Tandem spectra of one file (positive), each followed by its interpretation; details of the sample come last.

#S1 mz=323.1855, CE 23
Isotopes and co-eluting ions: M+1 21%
Minor [<10%]: [83.0490 [C5H7O+] 101.0597 [C5H9O2+] 149.0594 [C9H9O2+] 161.0808 [C7H13O4+] 163.1118 [C11H15O+] 245.0964 266.1939 267.1228 [C14H19O5+ (C4H8 lost)] 304.9280]
Dominant [>50%]: [323.1852 [precursor]]
-> Ion formula probably C18H27O5+. tR 2.8 min.

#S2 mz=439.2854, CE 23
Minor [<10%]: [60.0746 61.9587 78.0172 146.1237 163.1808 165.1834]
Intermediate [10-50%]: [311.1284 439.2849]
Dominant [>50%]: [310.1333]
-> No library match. Formula candidates: C29H35N4+ (score 0.61, explains 52%). Under C29H35N4+: assigned ions: 311.1284 C20H15N4+, 310.1333 C21H16N3+. tR 2.8 min.

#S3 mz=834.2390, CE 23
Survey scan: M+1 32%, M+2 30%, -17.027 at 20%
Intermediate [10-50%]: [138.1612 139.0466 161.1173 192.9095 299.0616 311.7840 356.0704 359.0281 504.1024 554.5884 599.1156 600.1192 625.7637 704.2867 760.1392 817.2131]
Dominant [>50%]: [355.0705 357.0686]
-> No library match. No confident formula. Neutral losses: NH3 to 817.2131. tR 2.8 min.

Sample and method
Sample origin: Homo sapiens
Instrument: Thermo Orbitrap Exploris 240
Preparation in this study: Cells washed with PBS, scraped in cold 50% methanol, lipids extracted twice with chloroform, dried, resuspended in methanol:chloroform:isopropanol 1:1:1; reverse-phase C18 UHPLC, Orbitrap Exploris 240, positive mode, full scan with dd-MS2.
Treatment: mock infection
Strain: HFF-hTERT fibroblasts
Time: 24 hours post infection
Material: cultured fibroblast cells
This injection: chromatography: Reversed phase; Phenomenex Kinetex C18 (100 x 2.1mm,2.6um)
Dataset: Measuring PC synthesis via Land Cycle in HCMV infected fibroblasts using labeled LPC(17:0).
